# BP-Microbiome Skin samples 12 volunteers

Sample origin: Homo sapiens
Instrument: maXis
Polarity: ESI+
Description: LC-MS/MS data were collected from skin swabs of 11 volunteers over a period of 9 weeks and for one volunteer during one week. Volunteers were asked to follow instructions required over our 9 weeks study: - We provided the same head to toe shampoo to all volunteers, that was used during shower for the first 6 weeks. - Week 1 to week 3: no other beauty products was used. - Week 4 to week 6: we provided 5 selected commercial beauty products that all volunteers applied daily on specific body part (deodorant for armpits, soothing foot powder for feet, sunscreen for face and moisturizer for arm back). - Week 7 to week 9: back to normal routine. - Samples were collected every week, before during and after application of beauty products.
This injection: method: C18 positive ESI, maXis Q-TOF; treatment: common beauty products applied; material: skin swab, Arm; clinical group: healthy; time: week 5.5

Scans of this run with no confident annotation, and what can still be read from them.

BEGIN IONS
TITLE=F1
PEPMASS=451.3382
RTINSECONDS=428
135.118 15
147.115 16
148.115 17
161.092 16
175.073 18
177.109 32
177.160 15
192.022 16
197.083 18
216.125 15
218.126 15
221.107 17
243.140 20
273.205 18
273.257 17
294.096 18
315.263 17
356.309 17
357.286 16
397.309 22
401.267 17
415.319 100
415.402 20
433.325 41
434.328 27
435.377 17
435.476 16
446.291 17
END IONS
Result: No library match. No confident formula. Neutral losses: H2O to 433.325, 2 H2O to 415.319, 3 H2O to 397.309. Small ions: 135.118 C10H15+.

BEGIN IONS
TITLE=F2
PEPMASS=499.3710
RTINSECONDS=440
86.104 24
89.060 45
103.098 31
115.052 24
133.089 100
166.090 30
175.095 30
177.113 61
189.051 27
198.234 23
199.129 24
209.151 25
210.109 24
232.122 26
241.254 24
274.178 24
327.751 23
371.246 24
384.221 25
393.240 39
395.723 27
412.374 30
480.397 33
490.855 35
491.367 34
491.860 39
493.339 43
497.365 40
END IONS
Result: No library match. No confident formula. Small ions: 103.098 C3H11N4+, 89.060 C4H9O2+.

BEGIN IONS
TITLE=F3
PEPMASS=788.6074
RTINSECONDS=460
101.097 8 C6H13O+
115.113 24 C7H15O+
116.114 5
117.094 10
127.149 8 C9H19+
133.087 5
145.054 5
162.052 4
173.153 29 C10H21O2+
174.159 9
175.132 5 C9H19O3+
178.116 5
190.124 5 C12H16NO+
216.918 5
231.198 6
232.216 5
259.927 5
278.122 6 C11H20NO7+
311.293 5 C20H39O2+
327.296 5
367.274 5
369.296 8 C22H41O4+
458.356 4
519.257 5
670.467 4
728.096 5
771.580 9 C40H83O13+ loss of NH3
788.610 100 precursor
END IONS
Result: Best ion formula, uncertain: C40H86NO13+. This ion alone may not settle the call.

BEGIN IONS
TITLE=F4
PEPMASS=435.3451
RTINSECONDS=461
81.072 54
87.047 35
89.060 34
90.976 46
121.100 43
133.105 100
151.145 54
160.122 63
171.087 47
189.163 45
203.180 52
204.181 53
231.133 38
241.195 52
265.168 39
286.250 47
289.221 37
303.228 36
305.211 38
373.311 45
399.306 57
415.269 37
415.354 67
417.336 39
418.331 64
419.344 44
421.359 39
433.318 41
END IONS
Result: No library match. No confident formula. Neutral losses: H2O to 417.336. Small ions: 89.060 C4H9O2+.

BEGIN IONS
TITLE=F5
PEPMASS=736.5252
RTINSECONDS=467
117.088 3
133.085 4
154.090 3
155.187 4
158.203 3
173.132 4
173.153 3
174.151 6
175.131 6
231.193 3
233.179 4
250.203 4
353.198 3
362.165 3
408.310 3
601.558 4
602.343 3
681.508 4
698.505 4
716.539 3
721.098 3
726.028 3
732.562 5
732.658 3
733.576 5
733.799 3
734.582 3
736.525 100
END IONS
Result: Best ion formula, uncertain: C36H75NNaO12+. This ion alone may not settle the call.

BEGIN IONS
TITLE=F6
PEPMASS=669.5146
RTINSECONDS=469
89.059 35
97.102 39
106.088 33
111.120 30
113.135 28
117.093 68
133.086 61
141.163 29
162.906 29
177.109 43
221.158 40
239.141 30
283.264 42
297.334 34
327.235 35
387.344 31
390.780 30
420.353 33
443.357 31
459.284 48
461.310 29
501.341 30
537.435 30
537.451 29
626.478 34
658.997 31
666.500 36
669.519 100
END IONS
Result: Best ion formula, uncertain: C35H73O11+. This ion alone may not settle the call. Some main peaks are unassigned, so the spectrum may be mixed.

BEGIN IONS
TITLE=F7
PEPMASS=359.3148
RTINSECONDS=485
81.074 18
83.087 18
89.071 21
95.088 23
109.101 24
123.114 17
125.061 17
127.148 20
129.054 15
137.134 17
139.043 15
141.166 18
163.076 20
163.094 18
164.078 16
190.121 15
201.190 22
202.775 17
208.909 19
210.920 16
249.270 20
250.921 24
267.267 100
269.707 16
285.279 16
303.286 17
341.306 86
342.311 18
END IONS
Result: Composition C21H43O4+; not identified further. Some main peaks are unassigned, so the spectrum may be mixed.

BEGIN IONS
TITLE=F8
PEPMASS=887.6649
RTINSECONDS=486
99.086 7
101.097 13 C6H13O+
113.058 9 C6H9O2+
115.112 39 C7H15O+
116.116 12
117.091 20 C6H13O2+
159.139 7 C9H19O2+
164.103 8
166.211 9
171.100 7 C9H15O3+
173.154 100 C10H21O2+
174.158 12
174.180 8
175.157 8
179.155 7
185.893 7
189.144 7
231.197 23 C13H27O3+
232.195 12
233.174 8 C12H25O4+
249.207 8 C13H29O4+
289.236 13 C16H33O4+
291.213 11
307.239 9 C23H31+
349.257 7 C18H37O6+
405.303 7 C25H41O4+
423.337 9
887.653 11
END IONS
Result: Best ion formula, uncertain: C46H95O15+. Class: Organooxygen compounds.
Chance of each structure for C46H94O15 [M+H]+: CCCCOCC(C)OCC(C)OCC(C)OCC(C)OCC(C)OCC(C)OCC(C)OCC(C)OCC(C)OCC(C)OCC(C)OCC(C)OCC(C)OCC(C)O 37% | CCCCOC(C)COC(C)COC(C)COC(C)COC(C)COC(C)COC(C)COC(C)COC(C)COC(C)COC(C)COC(C)COC(C)COC(C)CO 14% | something else 49%

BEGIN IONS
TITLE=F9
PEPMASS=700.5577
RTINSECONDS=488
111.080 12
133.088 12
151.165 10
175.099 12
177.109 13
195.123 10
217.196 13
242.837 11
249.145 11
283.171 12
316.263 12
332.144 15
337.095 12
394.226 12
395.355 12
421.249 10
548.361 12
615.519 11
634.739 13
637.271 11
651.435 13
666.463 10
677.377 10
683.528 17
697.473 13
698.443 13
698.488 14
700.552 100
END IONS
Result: Best ion formula, uncertain: C36H78NO11+. This scan alone may not settle the call.

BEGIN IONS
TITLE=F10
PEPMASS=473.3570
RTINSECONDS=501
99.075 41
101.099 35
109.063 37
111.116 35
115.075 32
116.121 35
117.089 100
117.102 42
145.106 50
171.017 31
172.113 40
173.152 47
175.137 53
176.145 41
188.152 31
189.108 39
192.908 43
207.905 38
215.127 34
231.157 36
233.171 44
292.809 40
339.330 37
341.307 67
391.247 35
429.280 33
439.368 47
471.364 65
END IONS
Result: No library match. No confident formula. Neutral losses: H2S to 439.368. Small ions: 117.102 C5H13N2O+, 111.116 C8H15+.

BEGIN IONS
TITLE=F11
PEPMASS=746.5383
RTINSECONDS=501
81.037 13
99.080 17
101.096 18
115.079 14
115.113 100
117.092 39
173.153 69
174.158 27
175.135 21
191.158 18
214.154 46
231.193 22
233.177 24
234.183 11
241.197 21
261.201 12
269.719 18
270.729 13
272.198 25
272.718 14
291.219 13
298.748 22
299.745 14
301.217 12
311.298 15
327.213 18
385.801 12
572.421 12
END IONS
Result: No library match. No confident formula. Small ions: 117.092 C6H13O2+, 115.113 C7H15O+.

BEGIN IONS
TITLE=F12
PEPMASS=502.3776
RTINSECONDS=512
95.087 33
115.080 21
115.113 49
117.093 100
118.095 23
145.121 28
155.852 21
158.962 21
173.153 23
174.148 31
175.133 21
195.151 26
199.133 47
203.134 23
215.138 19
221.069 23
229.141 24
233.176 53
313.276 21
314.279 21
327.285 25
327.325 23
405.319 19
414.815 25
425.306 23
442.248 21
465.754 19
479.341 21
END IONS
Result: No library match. No confident formula. Small ions: 115.113 C7H15O+, 95.087 C7H11+.

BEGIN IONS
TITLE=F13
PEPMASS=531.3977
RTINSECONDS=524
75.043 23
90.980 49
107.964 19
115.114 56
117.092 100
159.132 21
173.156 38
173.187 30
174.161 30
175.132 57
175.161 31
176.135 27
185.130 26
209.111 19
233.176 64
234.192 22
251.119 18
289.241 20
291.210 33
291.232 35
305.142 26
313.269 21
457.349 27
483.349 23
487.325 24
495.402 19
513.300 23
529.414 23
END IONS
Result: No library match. No confident formula. Small ions: 174.161 C8H20N3O+, 117.092 C6H13O2+, 75.043 C3H7O2+.

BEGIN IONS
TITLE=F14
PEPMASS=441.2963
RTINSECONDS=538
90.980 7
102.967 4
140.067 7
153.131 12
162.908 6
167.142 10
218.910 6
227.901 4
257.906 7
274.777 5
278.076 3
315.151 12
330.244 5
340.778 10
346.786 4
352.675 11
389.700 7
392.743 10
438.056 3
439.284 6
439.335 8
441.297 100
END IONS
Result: Composition C26H42NaO4+; not identified further. This ion alone may not settle the call.

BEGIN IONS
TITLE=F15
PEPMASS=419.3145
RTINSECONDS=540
85.102 28 C6H13+
86.106 6
127.112 5 C8H15O+
127.148 100 C9H19+
129.169 6
137.130 5
149.025 54
150.027 12
154.020 6
160.910 6
167.034 14 C8H7O4+
173.132 7 C13H17+
175.149 6 C13H19+
183.010 7
190.897 6
217.157 6 C15H21O+
243.163 7
251.081 6
269.224 5
270.288 7
275.164 6 C17H23O3+
275.186 6
289.143 6
293.176 9 C17H25O4+
294.173 8
321.146 6
331.202 5
419.313 5 precursor
END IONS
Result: [M+H]+ of C26H42O4; a weak lead is Diisononyl phthalate, CC(C)CCCCCCOC(=O)c1ccccc1C(=O)OCCCCCCC(C)C or something close to it.
Chance of each structure for C26H42O4 [M+H]+: Diisononyl phthalate, CC(C)CCCCCCOC(=O)c1ccccc1C(=O)OCCCCCCC(C)C 41% | Bis(3,5,5-trimethylhexyl) phthalate, CC(CCOC(=O)c1ccccc1C(=O)OCCC(C)CC(C)(C)C)CC(C)(C)C 6% | Di(2,6-dimethyl-4-heptyl) phthalate, CC(C)CC(CC(C)C)OC(=O)c1ccccc1C(=O)OC(CC(C)C)CC(C)C 3% | bis(4,6-dimethylheptyl) benzene-1,2-dicarboxylate, CC(C)CC(C)CCCOC(=O)c1ccccc1C(=O)OCCCC(C)CC(C)C 3% | something else 47%

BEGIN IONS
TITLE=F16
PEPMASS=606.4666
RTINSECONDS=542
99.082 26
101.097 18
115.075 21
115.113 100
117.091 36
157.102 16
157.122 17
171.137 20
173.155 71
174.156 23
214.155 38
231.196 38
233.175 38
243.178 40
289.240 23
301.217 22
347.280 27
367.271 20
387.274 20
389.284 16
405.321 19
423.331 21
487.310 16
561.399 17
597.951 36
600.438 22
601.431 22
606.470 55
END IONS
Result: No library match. No confident formula. Small ions: 173.155 C10H21O2+, 115.113 C7H15O+.

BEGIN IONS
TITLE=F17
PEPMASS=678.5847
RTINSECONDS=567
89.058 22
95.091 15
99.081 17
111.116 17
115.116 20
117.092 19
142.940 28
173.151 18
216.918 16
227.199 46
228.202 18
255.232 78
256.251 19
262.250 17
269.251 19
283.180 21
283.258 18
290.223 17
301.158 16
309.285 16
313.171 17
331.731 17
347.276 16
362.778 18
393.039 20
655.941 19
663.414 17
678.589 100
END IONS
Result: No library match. No confident formula. Small ions: 117.092 C6H13O2+, 111.116 C8H15+, 89.058 C4H9O2+.

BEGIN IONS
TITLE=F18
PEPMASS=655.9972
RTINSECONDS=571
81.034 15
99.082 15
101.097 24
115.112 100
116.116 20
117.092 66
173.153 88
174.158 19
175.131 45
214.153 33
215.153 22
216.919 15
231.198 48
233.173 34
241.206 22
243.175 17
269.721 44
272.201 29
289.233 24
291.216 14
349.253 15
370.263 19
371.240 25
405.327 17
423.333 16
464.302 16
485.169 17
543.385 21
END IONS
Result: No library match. No confident formula. Small ions: 101.097 C6H13O+.

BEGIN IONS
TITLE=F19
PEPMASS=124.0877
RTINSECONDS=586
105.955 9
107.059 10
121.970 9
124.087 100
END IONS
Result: Best ion formula, uncertain: C6H10N3+. This scan alone may not settle the call.
